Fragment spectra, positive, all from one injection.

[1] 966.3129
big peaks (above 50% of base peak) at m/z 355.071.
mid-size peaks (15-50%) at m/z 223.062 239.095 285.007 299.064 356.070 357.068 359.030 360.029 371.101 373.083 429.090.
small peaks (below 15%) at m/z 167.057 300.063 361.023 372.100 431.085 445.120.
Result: Reads as siloxane background ion. (p = 0.95). RT 11.1 min.

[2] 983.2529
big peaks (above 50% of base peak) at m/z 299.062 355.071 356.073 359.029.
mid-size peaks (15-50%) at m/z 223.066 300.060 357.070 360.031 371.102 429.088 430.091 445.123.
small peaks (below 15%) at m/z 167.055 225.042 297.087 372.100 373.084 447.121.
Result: Reads as siloxane background ion. (p = 0.95). RT 11.3 min.

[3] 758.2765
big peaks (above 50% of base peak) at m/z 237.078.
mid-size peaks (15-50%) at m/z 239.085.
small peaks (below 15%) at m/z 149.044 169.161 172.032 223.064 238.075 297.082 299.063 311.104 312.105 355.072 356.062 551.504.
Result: Candidate ion formulas, none certain: C37H48N3O10S2+ (90% of fragment height). RT 10.3 min.

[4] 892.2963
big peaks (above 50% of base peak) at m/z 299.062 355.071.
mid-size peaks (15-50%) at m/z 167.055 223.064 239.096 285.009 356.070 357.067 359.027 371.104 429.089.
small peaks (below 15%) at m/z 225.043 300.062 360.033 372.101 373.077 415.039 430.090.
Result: Reads as siloxane background ion. (p = 0.95). RT 10.4 min.

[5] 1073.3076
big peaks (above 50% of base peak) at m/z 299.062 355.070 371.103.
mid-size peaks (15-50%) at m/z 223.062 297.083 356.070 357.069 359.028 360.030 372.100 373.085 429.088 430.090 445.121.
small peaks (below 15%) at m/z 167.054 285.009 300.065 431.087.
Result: Reads as siloxane background ion. (p = 0.95). RT 10.6 min.

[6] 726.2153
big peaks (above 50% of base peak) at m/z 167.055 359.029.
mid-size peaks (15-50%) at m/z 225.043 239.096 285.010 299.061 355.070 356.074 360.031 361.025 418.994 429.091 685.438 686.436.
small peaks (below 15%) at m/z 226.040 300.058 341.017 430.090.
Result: Reads as siloxane background ion. (p = 0.95). RT 10.2 min.

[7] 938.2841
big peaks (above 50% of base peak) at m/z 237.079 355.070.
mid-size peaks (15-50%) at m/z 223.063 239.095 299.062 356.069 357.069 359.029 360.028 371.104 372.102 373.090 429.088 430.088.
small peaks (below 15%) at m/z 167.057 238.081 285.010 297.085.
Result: Reads as siloxane background ion. (p = 0.95). RT 10.5 min.

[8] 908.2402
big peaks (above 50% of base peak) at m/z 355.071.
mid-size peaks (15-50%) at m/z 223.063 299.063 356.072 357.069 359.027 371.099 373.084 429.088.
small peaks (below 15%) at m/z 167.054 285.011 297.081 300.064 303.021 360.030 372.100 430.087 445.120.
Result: Reads as siloxane background ion. (p = 0.95). RT 10.4 min.

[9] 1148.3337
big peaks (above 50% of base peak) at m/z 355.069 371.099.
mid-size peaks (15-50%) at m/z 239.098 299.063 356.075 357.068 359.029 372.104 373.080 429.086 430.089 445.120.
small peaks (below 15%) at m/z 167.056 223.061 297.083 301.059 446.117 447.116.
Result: Reads as siloxane background ion. (p = 0.95). RT 11.4 min.

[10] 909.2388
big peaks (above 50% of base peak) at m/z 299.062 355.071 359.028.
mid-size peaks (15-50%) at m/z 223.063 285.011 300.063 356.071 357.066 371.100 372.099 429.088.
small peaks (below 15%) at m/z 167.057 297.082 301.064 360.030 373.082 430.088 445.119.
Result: Reads as siloxane background ion. (p = 0.95). RT 10.4 min.

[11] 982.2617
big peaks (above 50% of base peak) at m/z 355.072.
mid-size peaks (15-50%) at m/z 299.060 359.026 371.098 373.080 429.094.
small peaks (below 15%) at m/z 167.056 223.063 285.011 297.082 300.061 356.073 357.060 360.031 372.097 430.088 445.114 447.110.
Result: Reads as siloxane background ion. (p = 0.95). RT 11.3 min.

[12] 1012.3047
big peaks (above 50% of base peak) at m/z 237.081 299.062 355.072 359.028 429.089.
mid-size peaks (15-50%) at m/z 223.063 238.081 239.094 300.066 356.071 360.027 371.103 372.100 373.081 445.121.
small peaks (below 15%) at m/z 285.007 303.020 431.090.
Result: Reads as siloxane background ion. (p = 0.95). RT 11.2 min.

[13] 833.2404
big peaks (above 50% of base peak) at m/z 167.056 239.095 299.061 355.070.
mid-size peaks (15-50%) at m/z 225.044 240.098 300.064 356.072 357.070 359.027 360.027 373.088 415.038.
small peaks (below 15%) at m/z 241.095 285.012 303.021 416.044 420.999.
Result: Reads as siloxane background ion. (p = 0.95). RT 11.9 min.

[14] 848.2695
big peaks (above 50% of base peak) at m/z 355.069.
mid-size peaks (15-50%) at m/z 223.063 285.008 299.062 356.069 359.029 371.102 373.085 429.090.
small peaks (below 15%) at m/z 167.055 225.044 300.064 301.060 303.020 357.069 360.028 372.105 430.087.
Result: Reads as siloxane background ion. (p = 0.95). RT 10.4 min.

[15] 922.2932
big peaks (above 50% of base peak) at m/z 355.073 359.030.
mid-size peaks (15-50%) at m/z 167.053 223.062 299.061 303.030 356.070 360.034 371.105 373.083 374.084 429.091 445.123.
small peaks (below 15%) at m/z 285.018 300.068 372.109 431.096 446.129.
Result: Reads as siloxane background ion. (p = 0.95). RT 11.1 min.

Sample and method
Source given for the study: Chordata
Mass spectrometer: maXis
Sample: extract: methanol (100%); method: C18 reverse phase, ESI positive, maXis Impact HD; animal group: birds; material: feces (bile acid extract); health: no disease reported
Project: TEST Bile Acids
